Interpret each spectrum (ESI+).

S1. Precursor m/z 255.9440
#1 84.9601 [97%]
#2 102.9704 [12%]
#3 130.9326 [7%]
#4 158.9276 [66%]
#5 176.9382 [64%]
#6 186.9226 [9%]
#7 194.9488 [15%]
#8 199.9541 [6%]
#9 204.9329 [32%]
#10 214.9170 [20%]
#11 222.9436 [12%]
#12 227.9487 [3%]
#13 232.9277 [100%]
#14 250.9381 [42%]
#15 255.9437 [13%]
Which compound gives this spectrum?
Reads as inorganic or metal-containing ion. Estimated probability 0.80. tR 203 s.

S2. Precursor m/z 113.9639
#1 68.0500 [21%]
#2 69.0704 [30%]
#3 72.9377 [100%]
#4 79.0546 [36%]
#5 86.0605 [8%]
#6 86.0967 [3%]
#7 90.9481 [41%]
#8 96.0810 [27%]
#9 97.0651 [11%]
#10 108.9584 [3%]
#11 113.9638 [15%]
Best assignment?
Probably not a sample metabolite as such: iron adduct ion, FeC2H4NO+. Estimated probability 0.97. tR 204 s.

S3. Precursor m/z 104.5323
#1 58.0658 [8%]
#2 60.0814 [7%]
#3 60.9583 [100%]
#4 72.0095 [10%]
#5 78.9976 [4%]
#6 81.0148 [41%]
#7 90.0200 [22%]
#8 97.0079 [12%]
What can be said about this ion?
No annotation. tR 204 s.

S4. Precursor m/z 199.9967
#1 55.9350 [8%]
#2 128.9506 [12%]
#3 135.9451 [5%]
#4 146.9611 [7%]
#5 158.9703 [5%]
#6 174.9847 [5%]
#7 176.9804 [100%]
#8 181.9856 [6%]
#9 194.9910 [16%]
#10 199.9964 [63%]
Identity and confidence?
Reads as inorganic or metal-containing ion. Estimated probability 0.80. tR 198 s.

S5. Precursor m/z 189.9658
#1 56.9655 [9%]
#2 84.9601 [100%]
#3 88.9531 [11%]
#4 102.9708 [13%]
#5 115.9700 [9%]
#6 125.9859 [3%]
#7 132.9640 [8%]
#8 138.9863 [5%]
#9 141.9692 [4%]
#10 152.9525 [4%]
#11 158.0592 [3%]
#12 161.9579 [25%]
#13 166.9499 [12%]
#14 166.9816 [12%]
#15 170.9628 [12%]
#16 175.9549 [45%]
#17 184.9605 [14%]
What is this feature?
Reads as inorganic or metal-containing ion. Estimated probability 0.80. tR 195 s.

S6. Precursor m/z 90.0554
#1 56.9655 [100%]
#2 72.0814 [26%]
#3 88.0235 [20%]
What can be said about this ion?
Ion formula C3H8NO2+; adduct and structure open. A better scan would help confirm this. Much of the strong signal is not assigned to this ion. tR 196 s.

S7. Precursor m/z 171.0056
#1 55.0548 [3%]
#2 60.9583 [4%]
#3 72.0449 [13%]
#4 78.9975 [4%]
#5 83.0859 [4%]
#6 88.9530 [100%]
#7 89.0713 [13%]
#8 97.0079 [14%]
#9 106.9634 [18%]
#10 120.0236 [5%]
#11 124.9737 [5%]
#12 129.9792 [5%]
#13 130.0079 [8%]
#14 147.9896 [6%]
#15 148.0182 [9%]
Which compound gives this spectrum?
Unassigned. tR 201 s.

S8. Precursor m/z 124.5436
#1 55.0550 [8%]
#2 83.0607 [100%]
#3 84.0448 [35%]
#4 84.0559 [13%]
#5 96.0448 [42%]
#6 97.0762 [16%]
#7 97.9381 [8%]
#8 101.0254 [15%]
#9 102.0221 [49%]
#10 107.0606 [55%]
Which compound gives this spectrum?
No annotation. tR 194 s.

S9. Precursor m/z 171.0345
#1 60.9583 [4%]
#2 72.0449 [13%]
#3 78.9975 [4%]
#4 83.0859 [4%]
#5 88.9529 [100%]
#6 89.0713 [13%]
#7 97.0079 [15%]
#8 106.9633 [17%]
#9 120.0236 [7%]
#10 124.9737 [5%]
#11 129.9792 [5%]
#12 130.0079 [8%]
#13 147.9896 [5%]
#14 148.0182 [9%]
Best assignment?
Unassigned. tR 197 s.

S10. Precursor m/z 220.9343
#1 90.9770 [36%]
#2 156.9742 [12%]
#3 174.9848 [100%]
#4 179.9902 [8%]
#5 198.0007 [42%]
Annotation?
Reads as inorganic or metal-containing ion. Estimated probability 0.80. tR 196 s.

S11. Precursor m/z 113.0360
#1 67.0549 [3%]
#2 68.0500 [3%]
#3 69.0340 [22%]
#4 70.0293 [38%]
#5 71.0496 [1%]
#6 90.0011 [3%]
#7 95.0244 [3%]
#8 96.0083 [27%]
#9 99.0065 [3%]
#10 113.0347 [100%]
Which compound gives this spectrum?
[M+H]+ of C4H4N2O2; best candidate, uncertain: Uracil, O=c1cc[nH]c(=O)[nH]1. Estimated probability 0.52. tR 196 s.
Chance of each structure for C4H4N2O2 [M+H]+: Uracil, O=c1cc[nH]c(=O)[nH]1 52%; not listed 48%

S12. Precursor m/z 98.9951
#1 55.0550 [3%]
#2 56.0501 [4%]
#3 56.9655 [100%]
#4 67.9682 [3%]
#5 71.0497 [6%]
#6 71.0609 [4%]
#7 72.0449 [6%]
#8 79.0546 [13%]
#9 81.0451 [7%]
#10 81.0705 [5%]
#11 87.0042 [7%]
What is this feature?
No confident match or formula. tR 197 s.

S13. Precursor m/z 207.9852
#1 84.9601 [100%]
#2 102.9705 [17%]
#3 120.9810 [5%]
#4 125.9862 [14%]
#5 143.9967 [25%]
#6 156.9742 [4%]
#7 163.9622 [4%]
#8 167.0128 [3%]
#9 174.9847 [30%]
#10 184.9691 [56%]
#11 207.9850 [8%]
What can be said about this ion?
Reads as inorganic or metal-containing ion. Estimated probability 0.80. tR 203 s.

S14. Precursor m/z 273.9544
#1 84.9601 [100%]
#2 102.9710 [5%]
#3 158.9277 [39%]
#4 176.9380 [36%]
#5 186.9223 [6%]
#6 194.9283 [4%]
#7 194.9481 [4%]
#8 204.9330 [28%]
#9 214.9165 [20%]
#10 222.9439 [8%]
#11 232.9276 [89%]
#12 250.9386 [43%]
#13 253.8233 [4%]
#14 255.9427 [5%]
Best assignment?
Reads as inorganic or metal-containing ion. Estimated probability 0.80. tR 196 s.

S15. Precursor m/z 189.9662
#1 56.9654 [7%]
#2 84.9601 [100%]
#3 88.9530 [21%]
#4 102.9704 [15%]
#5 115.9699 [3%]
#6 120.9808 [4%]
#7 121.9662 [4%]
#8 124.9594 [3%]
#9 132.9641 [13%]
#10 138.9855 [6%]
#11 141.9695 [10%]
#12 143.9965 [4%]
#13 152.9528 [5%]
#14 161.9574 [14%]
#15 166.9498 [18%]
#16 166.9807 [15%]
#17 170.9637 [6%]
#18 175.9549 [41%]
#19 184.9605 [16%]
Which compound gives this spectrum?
Reads as inorganic or metal-containing ion. Estimated probability 0.80. tR 206 s.

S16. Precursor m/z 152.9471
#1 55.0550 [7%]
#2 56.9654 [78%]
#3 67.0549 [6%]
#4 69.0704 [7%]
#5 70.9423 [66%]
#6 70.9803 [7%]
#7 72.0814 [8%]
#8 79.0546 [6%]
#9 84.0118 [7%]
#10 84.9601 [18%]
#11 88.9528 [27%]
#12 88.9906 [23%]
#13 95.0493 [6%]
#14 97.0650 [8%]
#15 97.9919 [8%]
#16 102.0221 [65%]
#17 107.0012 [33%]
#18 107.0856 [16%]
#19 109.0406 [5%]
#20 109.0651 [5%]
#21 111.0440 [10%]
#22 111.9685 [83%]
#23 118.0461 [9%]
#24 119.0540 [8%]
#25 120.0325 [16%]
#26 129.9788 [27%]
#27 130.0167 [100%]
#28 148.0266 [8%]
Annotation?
No confident match or formula. tR 199 s.

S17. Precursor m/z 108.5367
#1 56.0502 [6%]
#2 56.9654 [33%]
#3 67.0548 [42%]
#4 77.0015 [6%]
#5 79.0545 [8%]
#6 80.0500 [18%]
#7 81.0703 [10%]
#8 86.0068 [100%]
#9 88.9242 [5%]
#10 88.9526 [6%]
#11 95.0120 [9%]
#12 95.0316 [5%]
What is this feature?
No confident match or formula. tR 201 s.

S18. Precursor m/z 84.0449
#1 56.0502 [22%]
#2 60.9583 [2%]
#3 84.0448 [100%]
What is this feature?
C4H6NO+; most likely C4H5NO as [M+H]+. No structure assigned. A better scan would help confirm this. Estimated probability 0.75. tR 196 s.

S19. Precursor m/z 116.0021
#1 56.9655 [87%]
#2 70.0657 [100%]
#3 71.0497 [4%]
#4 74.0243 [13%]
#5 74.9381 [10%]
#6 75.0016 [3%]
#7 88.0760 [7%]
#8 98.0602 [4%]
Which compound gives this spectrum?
Not annotated. tR 205 s.

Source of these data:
Acquired on: Q Exactive Plus
Preparation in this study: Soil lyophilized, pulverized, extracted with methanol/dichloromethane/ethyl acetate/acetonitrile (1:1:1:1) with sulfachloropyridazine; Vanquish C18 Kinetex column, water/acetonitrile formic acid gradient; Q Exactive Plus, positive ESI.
Setting: city: Blue Springs
Material: backyard soil
Extract: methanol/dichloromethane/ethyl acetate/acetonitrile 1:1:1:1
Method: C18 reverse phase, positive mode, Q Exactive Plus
State: MO
Title: Universtiy of Oklahoma USA soils 2019
